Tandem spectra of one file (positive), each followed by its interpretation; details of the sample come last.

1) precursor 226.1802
84.0814  0.30 = C5H10N+ (loss of C8H14O2)
114.0913  0.02 = C6H12NO+ (loss of C7H12O)
124.0758  0.03 = C7H10NO+ (loss of C6H14O)
138.0908  0.02
166.0864  0.03
180.1014  0.02
208.0609  0.03
208.0974  0.03
208.1689  0.02
226.1801  1.00 = C13H24NO2+ precursor
Assignment: Best ion formula, uncertain: C13H24NO2+. It comes off at 126 s.

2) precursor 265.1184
145.1011  0.11 = C11H13+ (loss of C2H4N2O4)
146.0604  0.12 = C9H8NO+ (loss of C4H9NO3)
159.0807  0.11 = C11H11O+ (loss of C2H6N2O3)
177.0911  0.11 = C11H13O2+ (loss of C2H4N2O2)
191.0702  0.10 = C11H11O3+ (loss of C2H6N2O)
220.0968  0.13 = C12H14NO3+ (loss of CH3NO)
233.1282  0.46
247.1076  0.42 = C13H15N2O3+ (loss of H2O)
247.1439  0.23
265.1187  1.00 = C13H17N2O4+ precursor
Assignment: Ion formula C13H17N2O4+; adduct and structure open. It comes off at 127 s.

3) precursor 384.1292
57.0706  0.08 = C4H9+
74.0971  1.00 = C4H12N+
220.0618  0.13 = C11H10NO4+ (loss of C6H12O5)
260.0945  0.08
306.0984  0.08 = C15H16NO6+ (loss of C2H6O3)
320.1152  0.15
338.0853  0.09
338.1258  0.08
348.1098  0.13 = C17H18NO7+ (loss of 2 H2O)
366.1196  0.17 = C17H20NO8+ (loss of H2O)
Assignment: Best ion formula, uncertain: C17H22NO9+. It comes off at 128 s.

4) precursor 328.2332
74.0971  0.04
87.0446  0.02
89.0602  1.00 = C4H9O2+
107.0706  0.03
133.0861  0.57 = C6H13O3+ (loss of C8H21NO4)
177.1123  0.15 = C8H17O4+ (loss of C6H17NO3)
195.1228  0.03
239.1483  0.04
283.1752  0.24 = C12H27O7+ (loss of C2H7N)
Assignment: [M+NH4]+ of C14H30O7; best candidate, uncertain: CCOCCOCCOCCOCCOCCOCCO. Likely class: Organooxygen compounds. It comes off at 128 s.
Ranked candidates for C14H30O7 [M+NH4]+: CCOCCOCCOCCOCCOCCOCCO (62%); something else (38%)

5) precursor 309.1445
133.1009  0.12 = C10H13+ (loss of C5H8N2O5)
175.0746  0.16
246.1126  0.18 = C14H16NO3+ (loss of CH5NO2)
263.0965  0.15
263.1386  0.12
274.1066  0.13
291.0952  0.21
291.1334  0.47
292.1178  0.17
309.1443  1.00 = C15H21N2O5+ precursor
Assignment: Ion formula C15H21N2O5+; adduct and structure open. It comes off at 130 s.

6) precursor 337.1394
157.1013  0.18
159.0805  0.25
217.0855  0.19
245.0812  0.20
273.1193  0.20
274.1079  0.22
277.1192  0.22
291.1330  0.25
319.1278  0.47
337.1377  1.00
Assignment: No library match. Formula: undetermined. Precursor loses C2H4O2 to 277.1192. Low-mass fragments fit 159.0805 C11H11O+, 157.1013 C12H13+. It comes off at 131 s.

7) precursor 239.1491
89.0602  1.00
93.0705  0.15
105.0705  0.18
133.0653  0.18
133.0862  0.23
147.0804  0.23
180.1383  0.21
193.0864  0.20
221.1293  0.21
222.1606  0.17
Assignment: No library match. Candidate ion formulas, none certain: C10H23O6+ 0.43. Low-mass fragments fit 133.0862 C6H13O3+, 89.0602 C4H9O2+. It comes off at 131 s.

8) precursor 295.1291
159.0805  0.20 = C11H11O+ (loss of C3H8N2O4)
175.0756  0.18 = C11H11O2+ (loss of C3H8N2O3)
203.0703  0.17 = C12H11O3+ (loss of C2H8N2O2)
217.9981  0.23
249.1247  0.24 = C13H17N2O3+ (loss of CH2O2)
250.1082  0.16 = C13H16NO4+ (loss of CH3NO)
263.1389  0.26
277.1172  0.39
277.1549  0.21
295.1291  1.00 = C14H19N2O5+ precursor
Assignment: Best ion formula, uncertain: C14H19N2O5+. It comes off at 132 s.

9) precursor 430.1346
57.0705  0.10 = C4H9+
74.0971  1.00 = C4H12N+
98.0601  0.05 = C5H8NO+
161.0616  0.07
189.0922  0.06 = C12H13O2+
218.1754  0.28
303.3273  0.11
349.0874  0.07
395.0952  0.06
Assignment: Best ion formula, uncertain: C22H25ClN3O2S+. A better scan would help confirm this. It comes off at 132 s.

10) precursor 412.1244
74.0970  1.00 = C4H12N+
77.8740  0.06
110.0602  0.07 = C6H8NO+
212.0510  0.06
303.3351  0.07
320.0814  0.07
348.1076  0.13 = C18H21ClN2OS+•
352.1043  0.08
376.1004  0.11
394.1128  0.09
Assignment: Best ion formula, uncertain: C22H23ClN3OS+. This ion alone may not settle the call. It comes off at 132 s.

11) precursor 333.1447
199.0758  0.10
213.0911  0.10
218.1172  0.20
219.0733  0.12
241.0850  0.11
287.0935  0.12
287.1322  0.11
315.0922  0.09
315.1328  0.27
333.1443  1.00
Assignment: Ion formula C17H21N2O5+; adduct and structure open. A better scan would help confirm this. It comes off at 133 s.

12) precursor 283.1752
89.0603  1.00 = C4H9O2+ (loss of C8H18O5)
119.0860  0.09 = C9H11+ (loss of C3H16O7)
133.0861  0.25 = C6H13O3+ (loss of C6H14O4)
149.0963  0.09 = C10H13O+ (loss of C2H14O6)
163.0755  0.07
177.0911  0.10
191.0709  0.09
265.1185  0.13
267.0002  0.07
268.9780  0.38
Assignment: [M+H]+ of C12H26O7; best candidate, uncertain: Hexaethylene glycol, OCCOCCOCCOCCOCCOCCO. It comes off at 133 s.
Ranked candidates for C12H26O7 [M+H]+: Hexaethylene glycol, OCCOCCOCCOCCOCCOCCO (61%); COC(COCCOCCOCCOCCO)OC (5%); COCC(OC)OCCOCCOC(COC)OC (4%); something else (30%)

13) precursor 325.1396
74.0972  0.34 = C4H12N+
124.0755  0.37 = C7H10NO+
159.0805  0.28 = C11H11O+ (loss of C4H10N2O5)
187.0752  0.26 = C12H11O2+ (loss of C3H10N2O4)
189.0906  0.30
233.0784  0.31 = C8H13N2O6+ (loss of C7H8)
261.1191  0.26
279.1336  0.34
307.1279  0.87
325.1388  1.00 = C15H21N2O6+ precursor
Assignment: Ion formula C15H21N2O6+; adduct and structure open. A better scan would help confirm this. It comes off at 134 s.

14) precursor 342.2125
74.0971  0.34
87.0446  0.34 = C4H7O2+
89.0602  0.79 = C4H9O2+
103.0394  1.00 = C4H7O3+
131.0704  0.22 = C6H11O3+
133.0862  0.34 = C6H13O3+
177.1121  0.15 = C8H17O4+ (loss of C6H15NO4)
297.1516  0.16
324.1061  0.14
342.2126  0.19 = C14H32NO8+ precursor
Assignment: Best ion formula, uncertain: C14H32NO8+. It comes off at 135 s.

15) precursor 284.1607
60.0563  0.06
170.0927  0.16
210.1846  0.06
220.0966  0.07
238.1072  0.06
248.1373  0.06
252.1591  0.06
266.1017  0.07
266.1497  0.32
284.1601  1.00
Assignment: Best ion formula, uncertain: C13H22N3O4+. This spectrum alone may not be enough to confirm it. It comes off at 135 s.

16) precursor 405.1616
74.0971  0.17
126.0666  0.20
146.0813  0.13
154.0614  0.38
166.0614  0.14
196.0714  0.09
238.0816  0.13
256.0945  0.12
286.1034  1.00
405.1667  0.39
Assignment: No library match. Formula: undetermined. Low-mass fragments fit 154.0614 C6H8N3O2+, 146.0813 C6H12NO3+, 126.0666 C5H8N3O+, 74.0971 C4H12N+. It comes off at 136 s.

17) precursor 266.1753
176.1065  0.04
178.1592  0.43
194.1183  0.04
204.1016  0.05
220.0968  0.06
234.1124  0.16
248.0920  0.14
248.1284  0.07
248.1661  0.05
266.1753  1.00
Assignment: Ion formula C15H24NO3+; adduct and structure open. It comes off at 137 s.

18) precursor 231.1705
62.0607  0.32 = C2H8NO+ (loss of C9H15NO2)
107.0862  0.10 = C8H11+ (loss of C3H12N2O3)
124.1125  0.10 = C8H14N+ (loss of C3H9NO3)
125.0965  0.07 = C8H13O+ (loss of C3H10N2O2)
157.1015  0.06
170.1176  0.22 = C9H16NO2+ (loss of C2H7NO)
185.0951  0.08
196.1335  0.78 = C11H18NO2+ (loss of H2O + NH3)
213.1604  0.15 = C11H21N2O2+ (loss of H2O)
214.1439  1.00 = C11H20NO3+ (loss of NH3)
Assignment: [M+H]+ of C11H22N2O3; best candidate, uncertain: N'-(2-hydroxyethyl)nonanediamide, NC(=O)CCCCCCCC(=O)NCCO. It comes off at 137 s.
Ranked candidates for C11H22N2O3 [M+H]+: N'-(2-hydroxyethyl)nonanediamide, NC(=O)CCCCCCCC(=O)NCCO (51%); something else (49%)

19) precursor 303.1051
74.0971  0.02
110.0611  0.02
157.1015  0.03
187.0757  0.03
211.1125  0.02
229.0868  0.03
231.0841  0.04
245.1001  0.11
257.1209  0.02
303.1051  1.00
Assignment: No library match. Formula: undetermined. Low-mass fragments fit 157.1015 C12H13+, 74.0971 C4H12N+. It comes off at 138 s.

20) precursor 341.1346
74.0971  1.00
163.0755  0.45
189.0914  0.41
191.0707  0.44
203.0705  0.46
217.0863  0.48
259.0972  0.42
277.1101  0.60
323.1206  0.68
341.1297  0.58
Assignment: Reads as calcium adduct ion (CaC9H25N4O7+). It comes off at 139 s.

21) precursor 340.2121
74.0971  0.21 = C4H12N+
114.0916  0.04 = C6H12NO+
218.0295  0.04
264.1599  0.10 = C15H22NO3+ (loss of C3H8O2)
276.0886  0.04
282.1696  0.10
294.0996  0.03
322.0933  0.03
322.1299  0.04
340.2125  1.00 = C18H30NO5+ precursor
Assignment: Best ion formula, uncertain: C18H30NO5+. It comes off at 140 s.

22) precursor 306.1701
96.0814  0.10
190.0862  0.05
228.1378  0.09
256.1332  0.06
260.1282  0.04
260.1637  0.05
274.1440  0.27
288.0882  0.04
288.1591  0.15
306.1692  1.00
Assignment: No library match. Formula: undetermined. Precursor loses CH4O to 274.1440, C2H6O to 260.1282. Low-mass fragments fit 96.0814 C6H10N+. It comes off at 141 s.

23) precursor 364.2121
74.0971  0.17 = C4H12N+
124.1127  0.08 = C8H14N+
300.0915  0.04
300.1275  0.04
314.1782  0.03
318.1021  0.03
332.1857  0.37 = C19H26NO4+ (loss of CH4O)
346.0930  0.03
346.1325  0.08
364.2145  1.00 = C20H30NO5+ precursor
Assignment: Best ion formula, uncertain: C20H30NO5+. It comes off at 143 s.

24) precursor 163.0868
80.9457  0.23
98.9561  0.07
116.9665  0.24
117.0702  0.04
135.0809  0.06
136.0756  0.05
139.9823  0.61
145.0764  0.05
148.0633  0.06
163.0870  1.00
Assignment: Best ion formula, uncertain: C9H11N2O+. Some main peaks are unassigned, so the spectrum may be mixed. It comes off at 144 s.

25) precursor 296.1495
74.0971  1.00 = C4H12N+
165.0916  0.18 = C10H13O2+ (loss of C5H9NO3)
218.8942  0.17
236.1650  0.21
250.1087  0.27 = C13H16NO4+ (loss of C2H6O)
250.1446  0.23 = C14H20NO3+ (loss of CH2O2)
251.1470  0.32
278.1030  0.32
278.1405  0.17 = C15H20NO4+ (loss of H2O)
296.1514  0.77 = C15H22NO5+ precursor
Assignment: Best ion formula, uncertain: C15H22NO5+. This spectrum alone may not be enough to confirm it. It comes off at 147 s.

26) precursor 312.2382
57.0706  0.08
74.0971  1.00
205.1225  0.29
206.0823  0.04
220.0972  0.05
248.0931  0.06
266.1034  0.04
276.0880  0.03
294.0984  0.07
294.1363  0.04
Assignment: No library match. Formula: undetermined. Low-mass fragments fit 74.0971 C4H12N+, 57.0706 C4H9+. It comes off at 148 s.

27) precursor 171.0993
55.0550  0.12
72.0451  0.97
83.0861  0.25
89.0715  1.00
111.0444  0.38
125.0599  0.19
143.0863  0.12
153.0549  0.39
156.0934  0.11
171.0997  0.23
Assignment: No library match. Formula: undetermined. Low-mass fragments fit 125.0599 C7H9O2+, 111.0444 C6H7O2+. It comes off at 149 s.

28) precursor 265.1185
124.0759  0.17 = C7H10NO+ (loss of C6H7NO3)
147.0804  0.15 = C10H11O+ (loss of C3H6N2O3)
159.0807  0.17 = C11H11O+ (loss of C2H6N2O3)
160.0759  0.17 = C10H10NO+ (loss of C3H7NO3)
162.0915  0.16 = C10H12NO+ (loss of C3H5NO3)
173.0964  0.16 = C12H13O+ (loss of CH4N2O3)
202.1230  0.15
247.1069  0.35
247.1440  0.39
265.1178  1.00 = C13H17N2O4+ precursor
Assignment: Best ion formula, uncertain: C13H17N2O4+. It comes off at 150 s.

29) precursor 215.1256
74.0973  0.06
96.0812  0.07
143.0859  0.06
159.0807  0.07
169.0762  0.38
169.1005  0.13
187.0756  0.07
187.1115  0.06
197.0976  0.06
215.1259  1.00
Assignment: Best ion formula, uncertain: C9H20NaO4+. This ion alone may not settle the call. It comes off at 150 s.

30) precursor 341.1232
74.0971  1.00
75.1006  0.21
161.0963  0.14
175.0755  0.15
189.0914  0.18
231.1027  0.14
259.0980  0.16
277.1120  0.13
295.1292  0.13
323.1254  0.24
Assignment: Best ion formula, uncertain: C16H21O8+. It comes off at 153 s.

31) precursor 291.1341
145.1009  0.06 = C11H13+ (loss of C4H6N2O4)
157.1020  0.06 = C12H13+ (loss of C3H6N2O4)
185.0963  0.06 = C13H13O+ (loss of C2H6N2O3)
187.0867  0.07 = C11H11N2O+ (loss of C4H8O3)
189.0907  0.06 = C12H13O2+ (loss of C3H6N2O2)
246.1122  0.07
273.0856  0.08
273.1220  0.09
274.1073  0.09 = C15H16NO4+ (loss of NH3)
291.1339  1.00 = C15H19N2O4+ precursor
Assignment: Ion formula C15H19N2O4+; adduct and structure open. A better scan would help confirm this. It comes off at 153 s.

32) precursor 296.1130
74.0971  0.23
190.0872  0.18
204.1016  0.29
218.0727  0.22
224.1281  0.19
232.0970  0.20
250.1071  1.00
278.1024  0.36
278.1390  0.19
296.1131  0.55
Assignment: Ion formula C14H18NO6+; adduct and structure open. It comes off at 153 s.

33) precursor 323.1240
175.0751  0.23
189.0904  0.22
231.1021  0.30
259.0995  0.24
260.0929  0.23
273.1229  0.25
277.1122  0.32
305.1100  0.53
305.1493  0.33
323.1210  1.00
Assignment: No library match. Formula: undetermined. It comes off at 153 s.

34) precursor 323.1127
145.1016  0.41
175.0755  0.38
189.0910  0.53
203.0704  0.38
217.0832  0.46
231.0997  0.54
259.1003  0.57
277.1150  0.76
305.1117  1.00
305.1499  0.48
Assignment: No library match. Formula: undetermined. Low-mass fragments fit 145.1016 C11H13+. It comes off at 154 s.

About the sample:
Source given for the study: environmental samples
Mass spectrometer: Q Exactive HF
Preparation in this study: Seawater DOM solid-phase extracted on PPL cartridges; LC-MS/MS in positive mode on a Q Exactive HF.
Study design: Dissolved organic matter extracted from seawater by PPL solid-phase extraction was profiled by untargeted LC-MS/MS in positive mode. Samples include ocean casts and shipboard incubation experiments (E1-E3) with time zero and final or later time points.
Extract: PPL solid-phase extraction
Method: LC-MS/MS positive mode, Q Exactive HF
Material: seawater dissolved organic matter
Setting: incubation experiment E3
Data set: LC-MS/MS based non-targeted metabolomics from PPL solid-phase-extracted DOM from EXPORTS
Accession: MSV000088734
